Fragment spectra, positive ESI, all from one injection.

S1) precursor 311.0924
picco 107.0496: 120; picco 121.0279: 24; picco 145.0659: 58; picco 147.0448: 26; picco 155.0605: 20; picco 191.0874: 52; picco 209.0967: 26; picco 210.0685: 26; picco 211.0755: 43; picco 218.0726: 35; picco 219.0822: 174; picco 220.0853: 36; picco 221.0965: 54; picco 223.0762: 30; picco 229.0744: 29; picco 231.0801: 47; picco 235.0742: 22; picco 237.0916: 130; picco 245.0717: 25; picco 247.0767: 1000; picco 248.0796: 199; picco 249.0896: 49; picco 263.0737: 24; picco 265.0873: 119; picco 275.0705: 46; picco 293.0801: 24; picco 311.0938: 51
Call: C18H15O5+; most likely C18H14O5 as [M+H]+. No structure assigned. Confidence 0.88. Retention time: 3.5 min.
Peak formulas, by exact mass: 107.0496: C7H7O+; 145.0659: C10H9O+; 191.0874: C15H11+; 211.0755: C14H11O2+; 219.0822: C16H11O+ loss of C2H4O4; 221.0965: C16H13O+ loss of C2H2O4; 231.0801: C17H11O+ loss of CH4O4; 237.0916: C16H13O2+ loss of C2H2O3; 247.0767: C17H11O2+ loss of CH2O2 + H2O; 249.0896: C17H13O2+ loss of CH2O3; 265.0873: C17H13O3+ loss of CH2O2; 275.0705: C18H11O3+ loss of 2 H2O; 311.0938: precursor

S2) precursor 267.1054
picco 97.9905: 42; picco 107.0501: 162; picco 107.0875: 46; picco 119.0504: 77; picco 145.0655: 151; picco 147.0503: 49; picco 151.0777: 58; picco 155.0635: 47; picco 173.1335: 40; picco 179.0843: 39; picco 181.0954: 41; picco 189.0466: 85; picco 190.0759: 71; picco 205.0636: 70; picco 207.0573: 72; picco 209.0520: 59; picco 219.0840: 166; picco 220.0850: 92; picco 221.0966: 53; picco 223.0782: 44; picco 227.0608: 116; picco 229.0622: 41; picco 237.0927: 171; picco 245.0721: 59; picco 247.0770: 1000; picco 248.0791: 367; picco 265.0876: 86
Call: Reads as metal adduct ion. Confidence 0.63. Retention time: 3.5 min.

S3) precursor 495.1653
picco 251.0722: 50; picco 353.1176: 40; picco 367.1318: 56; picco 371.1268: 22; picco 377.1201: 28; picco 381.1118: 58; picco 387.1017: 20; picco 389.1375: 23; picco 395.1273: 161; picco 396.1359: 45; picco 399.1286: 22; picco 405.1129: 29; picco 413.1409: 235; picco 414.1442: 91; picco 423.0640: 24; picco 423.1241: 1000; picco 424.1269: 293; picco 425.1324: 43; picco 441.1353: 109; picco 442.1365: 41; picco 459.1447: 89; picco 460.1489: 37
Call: Ion formula probably C27H27O9+. Confidence 0.52. Retention time: 3.9 min.
Peak formulas, by exact mass: 251.0722: C16H11O3+; 353.1176: C24H17O3+; 367.1318: C25H19O3+; 381.1118: C25H17O4+; 395.1273: C26H19O4+; 413.1409: C26H21O5+ loss of CH6O4; 423.1241: C27H19O5+ loss of H8O4; 441.1353: C27H21O6+ loss of 3 H2O; 459.1447: C27H23O7+ loss of 2 H2O

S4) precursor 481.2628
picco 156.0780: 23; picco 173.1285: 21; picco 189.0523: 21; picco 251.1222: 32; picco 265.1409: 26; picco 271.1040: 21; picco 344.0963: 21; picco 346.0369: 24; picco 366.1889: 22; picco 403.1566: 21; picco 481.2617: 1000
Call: Ion formula probably C20H42NaO11+. This ion alone may not settle the call. Retention time: 3.2 min.

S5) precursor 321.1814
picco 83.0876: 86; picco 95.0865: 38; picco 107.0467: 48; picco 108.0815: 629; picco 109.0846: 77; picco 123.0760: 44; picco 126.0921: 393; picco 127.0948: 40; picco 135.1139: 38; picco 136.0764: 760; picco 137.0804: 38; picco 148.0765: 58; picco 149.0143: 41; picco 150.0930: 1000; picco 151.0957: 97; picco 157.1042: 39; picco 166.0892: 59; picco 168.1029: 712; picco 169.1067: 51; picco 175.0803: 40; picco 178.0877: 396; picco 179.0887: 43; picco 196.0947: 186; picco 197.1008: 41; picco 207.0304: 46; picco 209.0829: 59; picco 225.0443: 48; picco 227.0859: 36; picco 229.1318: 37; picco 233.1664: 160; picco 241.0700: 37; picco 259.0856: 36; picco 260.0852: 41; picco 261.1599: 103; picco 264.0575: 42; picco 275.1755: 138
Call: C17H25N2O4+; most likely C17H24N2O4 as [M+H]+. No structure assigned. Confidence 0.89. Retention time: 4.0 min.
Peak formulas, by exact mass: 83.0876: C6H11+; 107.0467: C2H7N2O3+; 108.0815: C7H10N+; 123.0760: C3H11N2O3+; 126.0921: C7H12NO+; 136.0764: C8H10NO+; 148.0765: C9H10NO+; 150.0930: C9H12NO+; 168.1029: C9H14NO2+; 178.0877: C10H12NO2+; 233.1664: C14H21N2O+ loss of C3H4O3; 261.1599: C15H21N2O2+ loss of C2H4O2; 275.1755: C16H23N2O2+ loss of CH2O2

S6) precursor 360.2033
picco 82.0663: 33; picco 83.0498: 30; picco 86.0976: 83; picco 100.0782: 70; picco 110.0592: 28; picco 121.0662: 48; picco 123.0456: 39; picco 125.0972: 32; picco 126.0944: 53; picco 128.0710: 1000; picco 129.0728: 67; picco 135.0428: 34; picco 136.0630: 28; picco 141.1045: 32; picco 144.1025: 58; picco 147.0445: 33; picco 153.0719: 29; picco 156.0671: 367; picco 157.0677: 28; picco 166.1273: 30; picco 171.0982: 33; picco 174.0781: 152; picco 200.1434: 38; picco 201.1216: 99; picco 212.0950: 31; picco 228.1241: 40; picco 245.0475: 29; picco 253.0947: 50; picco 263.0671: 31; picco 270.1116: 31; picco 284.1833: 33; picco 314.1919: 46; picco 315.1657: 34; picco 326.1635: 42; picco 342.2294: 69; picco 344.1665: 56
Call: C17H30NO7+; most likely C17H29NO7 as [M+H]+. No structure assigned. Confidence 0.85. Retention time: 3.1 min.
Peak formulas, by exact mass: 86.0976: C5H12N+; 100.0782: C5H10NO+; 121.0662: C8H9O+; 128.0710: C6H10NO2+; 144.1025: C7H14NO2+; 156.0671: C7H10NO3+; 174.0781: C7H12NO4+; 228.1241: C11H18NO4+; 326.1635: C16H24NO6+ loss of CH6O

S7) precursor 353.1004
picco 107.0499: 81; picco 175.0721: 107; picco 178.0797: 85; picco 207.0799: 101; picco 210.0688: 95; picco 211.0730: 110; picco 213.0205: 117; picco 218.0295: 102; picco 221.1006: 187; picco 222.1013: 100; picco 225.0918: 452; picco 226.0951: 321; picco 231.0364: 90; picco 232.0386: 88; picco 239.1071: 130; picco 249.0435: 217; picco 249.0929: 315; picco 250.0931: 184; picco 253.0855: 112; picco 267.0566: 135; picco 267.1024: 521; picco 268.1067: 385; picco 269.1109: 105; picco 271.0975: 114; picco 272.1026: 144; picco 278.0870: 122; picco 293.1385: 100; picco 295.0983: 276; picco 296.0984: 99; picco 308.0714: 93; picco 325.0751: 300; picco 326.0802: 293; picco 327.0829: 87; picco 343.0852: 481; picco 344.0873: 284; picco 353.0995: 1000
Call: Ion formula probably C18H18NaO6+. This scan alone may not settle the call. Confidence 0.79. Retention time: 3.7 min.
Peak formulas, by exact mass: 107.0499: C7H7O+; 175.0721: C9H12NaO2+; 211.0730: C12H12NaO2+; 249.0435: C12H9O6+; 353.0995: precursor

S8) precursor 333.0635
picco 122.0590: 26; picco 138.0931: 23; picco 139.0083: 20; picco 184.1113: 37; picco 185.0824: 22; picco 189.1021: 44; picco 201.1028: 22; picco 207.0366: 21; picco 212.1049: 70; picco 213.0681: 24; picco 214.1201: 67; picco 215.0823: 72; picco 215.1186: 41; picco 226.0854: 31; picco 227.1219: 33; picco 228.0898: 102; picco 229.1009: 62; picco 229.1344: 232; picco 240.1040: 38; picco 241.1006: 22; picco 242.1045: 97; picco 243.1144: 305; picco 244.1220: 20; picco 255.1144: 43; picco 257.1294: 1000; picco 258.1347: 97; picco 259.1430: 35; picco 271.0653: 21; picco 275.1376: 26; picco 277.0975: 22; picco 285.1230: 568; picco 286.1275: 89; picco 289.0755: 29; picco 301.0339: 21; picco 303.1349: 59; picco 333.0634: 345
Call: Composition C12H14N4NaO4S+; not identified further. This ion alone may not settle the call. Some main peaks are unassigned, so the spectrum may be mixed. Retention time: 3.9 min.

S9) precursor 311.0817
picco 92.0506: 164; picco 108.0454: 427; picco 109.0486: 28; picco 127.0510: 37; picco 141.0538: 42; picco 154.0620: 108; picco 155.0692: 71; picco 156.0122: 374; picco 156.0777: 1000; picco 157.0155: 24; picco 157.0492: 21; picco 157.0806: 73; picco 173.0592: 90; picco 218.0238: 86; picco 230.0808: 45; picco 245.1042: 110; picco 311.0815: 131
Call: [M+H]+ of C12H14N4O4S, probably Sulfadimethoxine, COc1cc(NS(=O)(=O)c2ccc(N)cc2)nc(OC)n1. Likely class: Benzene and substituted derivatives. Confidence 0.79. Retention time: 3.9 min.
Ranked candidates for C12H14N4O4S [M+H]+: 0.79 Sulfadimethoxine, COc1cc(NS(=O)(=O)c2ccc(N)cc2)nc(OC)n1; 0.09 sulphamoprine, COc1cc(OC)nc(NS(=O)(=O)c2ccc(N)cc2)n1; 0.05 Sulfadoxine, COc1ncnc(NS(=O)(=O)c2ccc(N)cc2)c1OC; 0.07 not listed
Peak formulas, by exact mass: 92.0506: C6H6N+ from *c1ccc(N)cc1; 108.0454: C6H6NO+; 154.0620: C6H8N3O2+ from *Nc1cc(OC)nc(OC)n1; 156.0122: C6H6NO2S+ from *S(=O)(=O)c1ccc(N)cc1; 156.0777: C6H10N3O2+ from *Nc1cc(OC)nc(OC)n1; 218.0238: C6H8N3O4S+ from *S(=O)(=O)Nc1cc(OC)nc(OC)n1; 245.1042: C12H13N4O2+ loss of H2O2S; 311.0815: precursor

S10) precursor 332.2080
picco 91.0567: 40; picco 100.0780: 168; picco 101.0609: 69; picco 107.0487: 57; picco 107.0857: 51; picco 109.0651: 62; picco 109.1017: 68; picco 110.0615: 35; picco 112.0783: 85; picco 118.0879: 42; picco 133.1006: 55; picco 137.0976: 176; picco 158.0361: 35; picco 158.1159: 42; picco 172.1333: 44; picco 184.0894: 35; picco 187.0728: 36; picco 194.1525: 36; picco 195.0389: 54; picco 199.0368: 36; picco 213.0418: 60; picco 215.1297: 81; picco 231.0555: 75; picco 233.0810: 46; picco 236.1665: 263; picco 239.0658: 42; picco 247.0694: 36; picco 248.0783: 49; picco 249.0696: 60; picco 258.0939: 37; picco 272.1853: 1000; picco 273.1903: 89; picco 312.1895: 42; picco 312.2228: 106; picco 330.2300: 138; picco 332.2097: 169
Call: C16H30NO6+; most likely C16H29NO6 as [M+H]+. No structure assigned. This scan alone may not settle the call. Confidence 0.73. Retention time: 3.1 min.
Peak formulas, by exact mass: 100.0780: C5H10NO+; 101.0609: C5H9O2+; 107.0487: C7H7O+; 107.0857: C8H11+; 109.0651: C7H9O+; 109.1017: C8H13+; 118.0879: C5H12NO2+; 133.1006: C10H13+; 137.0976: C9H13O+; 172.1333: C9H18NO2+; 215.1297: C11H19O4+; 236.1665: C14H22NO2+ loss of C2H8O4; 272.1853: C14H26NO4+ loss of C2H4O2; 332.2097: precursor

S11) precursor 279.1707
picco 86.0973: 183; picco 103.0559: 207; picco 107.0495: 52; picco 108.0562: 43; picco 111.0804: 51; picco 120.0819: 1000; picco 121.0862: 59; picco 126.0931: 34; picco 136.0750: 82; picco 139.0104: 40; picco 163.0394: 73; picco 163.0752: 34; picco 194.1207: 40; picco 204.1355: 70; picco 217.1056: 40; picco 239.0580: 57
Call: Likely H-Ile-Phe, CCC(C)C(N)C(=O)NC(Cc1ccccc1)C(=O)O or a close isomer (C15H22N2O3, [M+H]+). Likely class: Carboxylic acids and derivatives. Confidence 0.80. Retention time: 3.1 min.
Ranked candidates for C15H22N2O3 [M+H]+: 0.30 H-Leu-Phe-OH, CC(C)CC(N)C(=O)NC(Cc1ccccc1)C(=O)O; 0.12 H-Ile-Phe, CCC(C)C(N)C(=O)NC(Cc1ccccc1)C(=O)O; 0.58 not listed
Peak formulas, by exact mass: 86.0973: C5H12N+; 103.0559: C8H7+; 107.0495: C7H7O+; 111.0804: C7H11O+; 120.0819: C8H10N+; 136.0750: C8H10NO+; 163.0394: C9H7O3+; 194.1207: C11H16NO2+ loss of C4H7NO

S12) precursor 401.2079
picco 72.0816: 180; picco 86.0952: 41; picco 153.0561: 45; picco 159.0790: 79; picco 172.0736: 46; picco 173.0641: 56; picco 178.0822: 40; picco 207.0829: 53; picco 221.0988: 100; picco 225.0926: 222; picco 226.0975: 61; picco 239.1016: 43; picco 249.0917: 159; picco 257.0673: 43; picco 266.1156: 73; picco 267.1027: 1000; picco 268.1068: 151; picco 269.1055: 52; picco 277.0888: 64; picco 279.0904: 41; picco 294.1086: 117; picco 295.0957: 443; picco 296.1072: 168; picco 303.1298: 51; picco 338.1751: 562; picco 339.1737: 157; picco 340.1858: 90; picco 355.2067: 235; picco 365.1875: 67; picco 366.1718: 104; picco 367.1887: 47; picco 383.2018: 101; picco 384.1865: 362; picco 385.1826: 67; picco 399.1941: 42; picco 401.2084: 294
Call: Ion formula probably C22H29N2O5+. Confidence 0.59. Retention time: 3.2 min.
Peak formulas, by exact mass: 72.0816: C4H10N+; 86.0952: C5H12N+; 153.0561: C8H9O3+; 159.0790: C6H11N2O3+; 207.0829: C15H11O+; 221.0988: C16H13O+; 225.0926: C15H13O2+; 239.1016: C11H15N2O4+; 267.1027: C17H15O3+; 338.1751: C21H24NO3+ loss of CH5NO2; 339.1737: C20H23N2O3+ loss of C2H6O2; 355.2067: C21H27N2O3+ loss of CH2O2; 365.1875: C22H25N2O3+ loss of 2 H2O; 366.1718: C22H24NO4+ loss of H2O + NH3; 383.2018: C22H27N2O4+ loss of H2O; 384.1865: C22H26NO5+ loss of NH3; 401.2084: precursor

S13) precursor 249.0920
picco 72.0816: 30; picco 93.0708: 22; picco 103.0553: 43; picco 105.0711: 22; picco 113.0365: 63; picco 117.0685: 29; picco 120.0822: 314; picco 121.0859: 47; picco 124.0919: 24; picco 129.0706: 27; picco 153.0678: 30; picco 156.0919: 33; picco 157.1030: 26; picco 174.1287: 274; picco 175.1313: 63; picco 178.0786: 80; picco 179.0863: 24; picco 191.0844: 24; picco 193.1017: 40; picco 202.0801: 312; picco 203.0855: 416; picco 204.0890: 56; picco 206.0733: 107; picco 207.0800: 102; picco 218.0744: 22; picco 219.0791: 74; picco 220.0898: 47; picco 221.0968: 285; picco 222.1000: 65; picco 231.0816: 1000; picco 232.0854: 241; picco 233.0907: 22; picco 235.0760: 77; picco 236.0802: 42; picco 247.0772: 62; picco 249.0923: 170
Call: Ranked ion formulas (unconfirmed): C9H17N2O4S+ (77% of fragment height). Precursor loses H2O to 231.0816, CO to 221.0968, C2H2O to 207.0800, CH2O2 to 203.0855. Retention time: 3.6 min.

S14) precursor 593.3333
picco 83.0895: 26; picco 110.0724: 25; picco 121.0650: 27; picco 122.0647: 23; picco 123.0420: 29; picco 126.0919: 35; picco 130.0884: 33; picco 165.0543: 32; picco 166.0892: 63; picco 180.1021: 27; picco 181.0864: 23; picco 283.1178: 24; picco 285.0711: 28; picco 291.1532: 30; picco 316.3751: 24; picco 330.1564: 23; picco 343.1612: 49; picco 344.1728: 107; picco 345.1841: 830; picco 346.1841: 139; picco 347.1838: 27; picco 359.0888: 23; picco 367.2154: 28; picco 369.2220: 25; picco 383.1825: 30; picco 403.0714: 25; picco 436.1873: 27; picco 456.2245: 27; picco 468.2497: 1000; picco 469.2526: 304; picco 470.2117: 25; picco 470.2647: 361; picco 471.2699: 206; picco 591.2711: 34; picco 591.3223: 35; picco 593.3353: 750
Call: Tentatively Urobilinogen, CCC1=C(C)C(Cc2[nH]c(Cc3[nH]c(CC4NC(=O)C(C)=C4CC)c(C)c3CCC(=O)O)c(CCC(=O)O)c2C)NC1=O (C33H44N4O6, [M+H]+). Likely class: Tetrapyrroles and derivatives. Confidence 0.58. Retention time: 4.1 min.
Ranked candidates for C33H44N4O6 [M+H]+: 0.58 Urobilinogen, CCC1=C(C)C(Cc2[nH]c(Cc3[nH]c(CC4NC(=O)C(C)=C4CC)c(C)c3CCC(=O)O)c(CCC(=O)O)c2C)NC1=O; 0.04 CCC=C(C)C(Cc1[nH]c(C=C2N=C(CC3NC(=O)C(C)=C3CC)C(C)=C2CCC(=O)O)c(CCC(=O)O)c1C)NC=O; 0.04 CCC1=C(C)C(Cc2[nH]c(Cc3[nH]c(CC4NC(=O)C(CC)=C4C)c(C)c3CCC(=O)O)c(CCC(=O)O)c2C)NC1=O; 0.34 not listed
Peak formulas, by exact mass: 346.1841: C23H24NO2+; 468.2497: C26H34N3O5+; 470.2647: C26H36N3O5+; 471.2699: C30H35N2O3+; 593.3353: precursor

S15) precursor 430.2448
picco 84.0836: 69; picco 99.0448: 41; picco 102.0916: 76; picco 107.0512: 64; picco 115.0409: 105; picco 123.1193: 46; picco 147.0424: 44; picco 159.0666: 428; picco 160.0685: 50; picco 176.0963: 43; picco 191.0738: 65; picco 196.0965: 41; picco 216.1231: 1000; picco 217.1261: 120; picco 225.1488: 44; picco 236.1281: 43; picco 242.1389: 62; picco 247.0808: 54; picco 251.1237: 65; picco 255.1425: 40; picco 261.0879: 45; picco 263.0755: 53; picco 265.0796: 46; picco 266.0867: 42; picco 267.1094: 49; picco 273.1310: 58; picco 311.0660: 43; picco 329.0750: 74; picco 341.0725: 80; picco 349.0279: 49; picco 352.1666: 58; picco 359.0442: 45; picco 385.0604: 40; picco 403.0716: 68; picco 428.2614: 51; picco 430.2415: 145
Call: [M+H]+ of C21H35NO8, probably COC(=O)CCC(=O)OCCN1C(C)(C)CC(OC(=O)CCC(=O)OC)CC1(C)C. Confidence 0.74. Retention time: 3.5 min.
Ranked candidates for C21H35NO8 [M+H]+: 0.74 COC(=O)CCC(=O)OCCN1C(C)(C)CC(OC(=O)CCC(=O)OC)CC1(C)C; 0.26 not listed
Peak formulas, by exact mass: 99.0448: C5H7O2+; 102.0916: C5H12NO+; 107.0512: C7H7O+; 115.0409: C5H7O3+ from *C(=O)CCC(=O)OC; 123.1193: C9H15+; 159.0666: C7H11O4+ from *CCOC(=O)CCC(=O)OC; 196.0965: C10H14NO3+; 216.1231: C10H18NO4+; 225.1488: C13H21O3+; 236.1281: C13H18NO3+; 242.1389: C12H20NO4+; 247.0808: C10H15O7+; 263.0755: C10H15O8+; 266.0867: C9H16NO8+; 267.1094: C10H19O8+; 430.2415: precursor

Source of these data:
Sample origin: Rhinoceros unicornis
Acquired on: maXis
Study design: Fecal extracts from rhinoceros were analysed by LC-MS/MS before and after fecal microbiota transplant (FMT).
Sample: method: maXis C18 UHPLC positive; material: feces; extract: methanol
Project: SD Zoo - Rhino FMT - Maxis
Accession: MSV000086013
